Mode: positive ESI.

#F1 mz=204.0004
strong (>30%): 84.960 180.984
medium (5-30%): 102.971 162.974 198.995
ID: Reads as inorganic or metal-containing ion. tR 4.0 min.

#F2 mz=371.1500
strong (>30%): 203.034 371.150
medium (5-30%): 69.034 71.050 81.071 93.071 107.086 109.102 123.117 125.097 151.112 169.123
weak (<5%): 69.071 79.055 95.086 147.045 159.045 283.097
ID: Likely formula C21H22O6 ([M+H]+, ion C21H23O6+). tR 3.9 min.
Assigned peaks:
- 371.150 C21H23O6+ (precursor)
- 283.097 C17H15O4+ (loss of C4H8O2)
- 203.034 C11H7O4+ (loss of C10H16O2)
- 169.123 C10H17O2+
- 159.045 C10H7O2+
- 151.112 C10H15O+
- 147.045 C9H7O2+
- 125.097 C8H13O+
- 123.117 C9H15+
- 109.102 C8H13+
- 107.086 C8H11+
- 95.086 C7H11+
- 93.071 C7H9+
- 81.071 C6H9+
- 79.055 C6H7+
- 71.050 C4H7O+
- 69.071 C5H9+
- 69.034 C4H5O+

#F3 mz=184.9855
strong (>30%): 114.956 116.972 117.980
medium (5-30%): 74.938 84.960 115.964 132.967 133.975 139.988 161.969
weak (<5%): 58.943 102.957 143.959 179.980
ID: Reads as inorganic or metal-containing ion. tR 4.1 min.

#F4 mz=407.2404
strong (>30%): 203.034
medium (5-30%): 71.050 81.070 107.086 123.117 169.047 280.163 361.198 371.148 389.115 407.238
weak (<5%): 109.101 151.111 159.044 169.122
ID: Mass differences fit C2H6O to 361.198. Fragments with one fitting formula: 123.117 C9H15+, 107.086 C8H11+, 81.070 C6H9+, 71.050 C4H7O+. tR 4.0 min.

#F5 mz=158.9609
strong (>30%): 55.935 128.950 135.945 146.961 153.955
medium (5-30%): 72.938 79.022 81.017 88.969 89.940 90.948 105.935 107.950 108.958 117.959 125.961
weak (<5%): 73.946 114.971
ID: Reads as inorganic or metal-containing ion. tR 4.2 min.

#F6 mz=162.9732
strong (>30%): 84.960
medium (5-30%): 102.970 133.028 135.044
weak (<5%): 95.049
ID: Probably not a sample metabolite as such: calcium adduct ion, CaC3H7O3S+. tR 4.2 min.

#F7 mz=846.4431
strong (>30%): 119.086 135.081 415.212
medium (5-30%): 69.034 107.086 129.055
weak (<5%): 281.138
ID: Fragments with one fitting formula: 129.055 C6H9O3+, 119.086 C9H11+, 107.086 C8H11+, 69.034 C4H5O+. tR 3.8 min.

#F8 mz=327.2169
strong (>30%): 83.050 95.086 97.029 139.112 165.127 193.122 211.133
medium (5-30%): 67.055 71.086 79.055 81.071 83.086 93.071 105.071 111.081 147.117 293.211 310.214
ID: Best ion formula, uncertain: C18H31O5+. tR 3.8 min.
Assigned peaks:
- 310.214 C18H30O4+•
- 211.133 C12H19O3+ (loss of C6H12O2)
- 193.122 C12H17O2+ (loss of C6H14O3)
- 165.127 C11H17O+ (loss of C7H14O4)
- 147.117 C11H15+ (loss of C7H16O5)
- 139.112 C9H15O+ (loss of C9H16O4)
- 111.081 C7H11O+
- 105.071 C8H9+
- 97.029 C5H5O2+
- 95.086 C7H11+
- 93.071 C7H9+
- 83.086 C6H11+
- 83.050 C5H7O+
- 81.071 C6H9+
- 79.055 C6H7+
- 71.086 C5H11+
- 67.055 C5H7+

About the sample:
Source: Limonia acidissima
Acquired on: Q Exactive
Study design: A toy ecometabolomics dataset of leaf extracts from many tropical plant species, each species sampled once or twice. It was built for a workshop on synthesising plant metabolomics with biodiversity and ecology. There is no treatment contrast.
Preparation in this study: Leaves extracted with 100% ethyl acetate, C18 solid phase extraction, reverse phase C18 LC-MS on Q Exactive, positive electrospray ionization.
Extract: ethyl acetate (100%)
Material: leaves
Method: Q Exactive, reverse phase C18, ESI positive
Study: sdiv ecometabolomics toydataset
Repository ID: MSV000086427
